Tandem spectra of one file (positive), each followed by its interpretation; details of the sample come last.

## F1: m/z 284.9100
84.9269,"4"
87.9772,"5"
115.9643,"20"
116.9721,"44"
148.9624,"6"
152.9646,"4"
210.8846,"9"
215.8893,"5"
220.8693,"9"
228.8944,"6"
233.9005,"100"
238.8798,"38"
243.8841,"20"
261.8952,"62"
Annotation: Reads as inorganic or metal-containing ion. (p = 0.80). RT = 11.4 min

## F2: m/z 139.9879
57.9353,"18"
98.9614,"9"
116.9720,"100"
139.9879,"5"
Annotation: Reads as inorganic or metal-containing ion. This scan alone may not settle the call. (p = 0.78). RT = 11.2 min

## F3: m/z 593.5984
309.3257,"32" [C20H41N2+]
310.3098,"100" [C20H40NO+]
311.3137,"13"
327.3369,"20" [C20H43N2O+]
593.5950,"4" [C38H77N2O2+ precursor]
Annotation: Likely CCCCCCCCCCCCCCCCCC(=O)NCCNC(=O)CCCCCCCCCCCCCCCCC or a close isomer (C38H76N2O2, [M+H]+). Likely class: Fatty Acyls. (p = 0.75). RT = 11.7 min.
Candidates for C38H76N2O2 [M+H]+, with the chance of each: CCCCCCCCCCCCCCCCCC(=O)NCCNC(=O)CCCCCCCCCCCCCCCCC 0.75; none of these 0.25

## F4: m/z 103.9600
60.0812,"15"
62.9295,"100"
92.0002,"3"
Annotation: Reads as inorganic or metal-containing ion. This scan alone may not settle the call. (p = 0.78). RT = 11.2 min

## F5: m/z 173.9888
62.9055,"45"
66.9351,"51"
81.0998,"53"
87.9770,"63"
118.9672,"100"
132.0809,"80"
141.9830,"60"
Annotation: Reads as inorganic or metal-containing ion. (p = 0.65). RT = 11.3 min

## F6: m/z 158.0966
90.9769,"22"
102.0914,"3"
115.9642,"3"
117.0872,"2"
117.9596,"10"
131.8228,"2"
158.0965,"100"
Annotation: Reads as inorganic or metal-containing ion. This scan alone may not settle the call. (p = 0.78). RT = 11.6 min

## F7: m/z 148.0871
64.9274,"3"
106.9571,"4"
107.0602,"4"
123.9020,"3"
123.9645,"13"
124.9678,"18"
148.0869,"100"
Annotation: Tentative composition C8H10N3+. RT = 11.3 min

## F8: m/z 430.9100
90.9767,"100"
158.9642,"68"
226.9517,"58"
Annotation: Reads as inorganic or metal-containing ion. (p = 0.80). RT = 11.8 min

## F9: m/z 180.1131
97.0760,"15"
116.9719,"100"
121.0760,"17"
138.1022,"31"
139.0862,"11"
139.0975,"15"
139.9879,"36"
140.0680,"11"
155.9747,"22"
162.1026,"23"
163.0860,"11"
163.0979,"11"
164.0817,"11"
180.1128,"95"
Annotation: Tentative composition C9H14N3O+. RT = 11.8 min

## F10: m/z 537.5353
51.0007,"3"
51.0495,"3"
96.9389,"4"
228.9545,"5"
281.2948,"31" [C18H37N2+]
282.2789,"100" [C18H36NO+]
299.3055,"23" [C18H39N2O+]
Annotation: Likely N-[2-(hexadecanoylamino)ethyl]hexadecanamide, CCCCCCCCCCCCCCCC(=O)NCCNC(=O)CCCCCCCCCCCCCCC or a close isomer (C34H68N2O2, [M+H]+). Likely class: Fatty Acyls. (p = 0.72). RT = 11.5 min.
Candidates for C34H68N2O2 [M+H]+, with the chance of each: N-[2-(hexadecanoylamino)ethyl]hexadecanamide, CCCCCCCCCCCCCCCC(=O)NCCNC(=O)CCCCCCCCCCCCCCC 0.72; 2-hexyl-N-[2-(2-hexyldecanoylamino)ethyl]decanamide, CCCCCCCCC(CCCCCC)C(=O)NCCNC(=O)C(CCCCCC)CCCCCCCC 0.04; none of these 0.24

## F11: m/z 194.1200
58.0656,"24" [C3H8N+]
75.9209,"4"
87.9773,"8"
135.0442,"59" [C8H7O2+ (C3H9N lost)]
135.0905,"5"
135.1171,"5" [C10H15+ (CHNO2 lost)]
194.1170,"100" [C11H16NO2+ precursor]
Annotation: Ion C11H16NO2+, likely [M+H]+ of C11H15NO2; structure open. (p = 0.85). RT = 11.2 min

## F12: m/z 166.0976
83.0606,"27" [C4H7N2+ (C4H5NO lost)]
84.0446,"6" [C4H6NO+ (C4H6N2 lost)]
107.0603,"7" [C6H7N2+ (C2H5NO lost)]
115.9641,"38"
116.9721,"13"
124.0870,"100" [C6H10N3+ (C2H2O lost)]
125.0709,"12" [C6H9N2O+ (C2H3N lost)]
125.0820,"38"
126.0657,"4" [C5H8N3O+ (C3H4 lost)]
133.9748,"8"
148.0868,"32" [C8H10N3+ (H2O lost)]
149.0713,"20" [C8H9N2O+ (NH3 lost)]
149.0819,"5"
166.0973,"75" [C8H12N3O+ precursor]
Annotation: Ion C8H12N3O+, likely [M+H]+ of C8H11N3O; structure open. This scan alone may not settle the call. (p = 0.91). RT = 11.7 min

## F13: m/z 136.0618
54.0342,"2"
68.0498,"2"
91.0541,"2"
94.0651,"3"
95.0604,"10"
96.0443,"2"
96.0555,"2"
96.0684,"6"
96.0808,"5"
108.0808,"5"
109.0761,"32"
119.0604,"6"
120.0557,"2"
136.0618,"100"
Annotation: The ion is C5H6N5+. RT = 11.7 min

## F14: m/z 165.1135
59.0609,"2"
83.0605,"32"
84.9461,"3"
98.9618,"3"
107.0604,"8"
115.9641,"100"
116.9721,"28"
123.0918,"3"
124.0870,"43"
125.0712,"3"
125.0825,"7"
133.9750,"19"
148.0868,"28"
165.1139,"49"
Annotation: Tentative composition C8H13N4+. RT = 11.2 min

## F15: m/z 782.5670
57.0705,"6" [C4H9+]
71.0858,"6" [C5H11+]
81.0702,"6" [C6H9+]
86.0965,"38" [C5H12N+]
95.0857,"7" [C7H11+]
109.1009,"5" [C8H13+]
146.9818,"100" [C2H5NaO4P+]
184.0735,"46"
186.8608,"5"
195.0260,"5" [C7H8NaO5+]
222.0129,"5" [C4H10NNaO6P+]
264.2701,"8"
501.0793,"5"
522.8530,"5"
Annotation: Ion C42H82NNaO8P+, likely [M+Na]+ of C42H82NO8P; structure open. Likely class: Glycerophospholipids. (p = 0.72). RT = 11.7 min

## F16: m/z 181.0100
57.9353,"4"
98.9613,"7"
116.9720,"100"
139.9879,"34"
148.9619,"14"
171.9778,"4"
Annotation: Reads as inorganic or metal-containing ion. (p = 0.80). RT = 11.5 min

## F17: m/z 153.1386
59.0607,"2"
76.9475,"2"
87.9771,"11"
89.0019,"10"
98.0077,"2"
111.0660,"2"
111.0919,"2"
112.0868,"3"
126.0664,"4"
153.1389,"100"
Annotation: Tentative composition C9H17N2+. This scan alone may not settle the call. RT = 11.2 min

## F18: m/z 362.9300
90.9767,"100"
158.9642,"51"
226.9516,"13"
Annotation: Probably not a sample metabolite as such: salt cluster ion, C2H9O10SNa6+. (p = 0.97). RT = 11.8 min

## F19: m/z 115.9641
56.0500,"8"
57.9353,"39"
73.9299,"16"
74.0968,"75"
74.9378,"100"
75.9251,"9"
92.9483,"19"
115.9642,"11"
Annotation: Reads as inorganic or metal-containing ion. (p = 0.80). RT = 11.6 min

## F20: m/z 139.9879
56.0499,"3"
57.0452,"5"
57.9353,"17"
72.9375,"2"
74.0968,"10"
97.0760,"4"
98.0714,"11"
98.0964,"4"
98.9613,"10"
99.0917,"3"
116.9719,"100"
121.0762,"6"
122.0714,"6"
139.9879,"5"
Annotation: Probably not a sample metabolite as such: nickel adduct ion, NiC4H6N2+. (p = 0.60). RT = 11.7 min

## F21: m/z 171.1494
56.9297,"5"
58.9777,"6"
72.0447,"59" [C3H6NO+ (C6H13N lost)]
83.0855,"10" [C6H11+ (C3H8N2O lost)]
89.0710,"79" [C3H9N2O+ (C6H10 lost)]
116.9720,"39"
121.9572,"7"
171.1494,"100" [C9H19N2O+ precursor]
Annotation: [M+H]+ of C9H18N2O; best candidate, uncertain: 3-Cyclohexyl-1,1-dimethylurea, CN(C)C(=O)NC1CCCCC1. (p = 0.57). RT = 11.4 min.
Candidates for C9H18N2O [M+H]+, with the chance of each: 3-Cyclohexyl-1,1-dimethylurea, CN(C)C(=O)NC1CCCCC1 0.57; none of these 0.43

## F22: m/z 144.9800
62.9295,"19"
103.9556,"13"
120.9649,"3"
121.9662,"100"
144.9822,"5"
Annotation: Reads as inorganic or metal-containing ion. This scan alone may not settle the call. (p = 0.78). RT = 11.6 min

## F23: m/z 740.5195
57.0704,"8" [C4H9+]
67.0546,"4" [C5H7+]
69.0702,"3"
71.0858,"8" [C5H11+]
81.0700,"9" [C6H9+]
83.0856,"7" [C6H11+]
85.1011,"3"
95.0855,"14" [C7H11+]
109.1013,"7" [C8H13+]
120.9662,"86"
145.9981,"4"
164.0084,"100" [C2H8NNaO4P+]
577.5172,"7"
599.4993,"10" [C37H68NaO4+]
Annotation: Ion C39H76NNaO8P+, likely [M+Na]+ of C39H76NO8P; structure open. Likely class: Glycerophospholipids. (p = 0.88). RT = 11.8 min

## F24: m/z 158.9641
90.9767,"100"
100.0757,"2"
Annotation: Reads as inorganic or metal-containing ion. (p = 0.65). RT = 11.8 min

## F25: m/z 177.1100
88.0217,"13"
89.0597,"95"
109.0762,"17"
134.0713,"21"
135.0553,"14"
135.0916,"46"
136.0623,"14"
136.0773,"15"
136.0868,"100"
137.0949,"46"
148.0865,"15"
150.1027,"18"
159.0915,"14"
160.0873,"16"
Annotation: The ion at 89.0597 would be the monomer if this is a proton-bound dimer. Small ions: 109.0762 C6H9N2+. RT = 11.7 min

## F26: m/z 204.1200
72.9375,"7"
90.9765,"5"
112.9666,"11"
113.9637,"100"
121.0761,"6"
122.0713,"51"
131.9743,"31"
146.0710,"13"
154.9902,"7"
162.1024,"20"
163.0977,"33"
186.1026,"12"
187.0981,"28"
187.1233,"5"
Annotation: Small ions: 122.0713 C6H8N3+. RT = 11.8 min

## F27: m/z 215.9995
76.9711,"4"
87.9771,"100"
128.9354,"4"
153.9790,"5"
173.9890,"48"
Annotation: Reads as inorganic or metal-containing ion. (p = 0.65). RT = 11.5 min

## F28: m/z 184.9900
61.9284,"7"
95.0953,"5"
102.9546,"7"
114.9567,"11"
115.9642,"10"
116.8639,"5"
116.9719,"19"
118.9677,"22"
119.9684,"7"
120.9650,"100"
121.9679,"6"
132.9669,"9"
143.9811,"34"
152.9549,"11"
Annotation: Reads as inorganic or metal-containing ion. (p = 0.80). RT = 11.2 min

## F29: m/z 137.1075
62.0159,"3"
67.0800,"3"
95.0607,"5" [C5H7N2+ (C3H6 lost)]
109.0758,"10" [C6H9N2+ (C2H4 lost)]
137.1073,"100" [C8H13N2+ precursor]
Annotation: Ion C8H13N2+, likely [M+H]+ of C8H12N2; structure open. (p = 0.89). RT = 11.4 min.
Candidates for C8H12N2 [M+H]+, with the chance of each: 2-Methyl-3-propylpyrazine, CCCc1nccnc1C 0.12; 2-cyclobutyl-1-methylimidazole, Cn1ccnc1C1CCC1 0.07; 2-Methyl-5-propylpyrazine, CCCc1cnc(C)cn1 0.06; 5-cyclobutyl-1-methylpyrazole, Cn1nccc1C1CCC1 0.04; 2-Sec-butylpyrazine, CCC(C)c1cnccn1 0.03; none of these 0.68

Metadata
Mass spectrometer: Q Exactive
Run type: blank
Title: ABX 3D Mouse Plates 22-28
Repository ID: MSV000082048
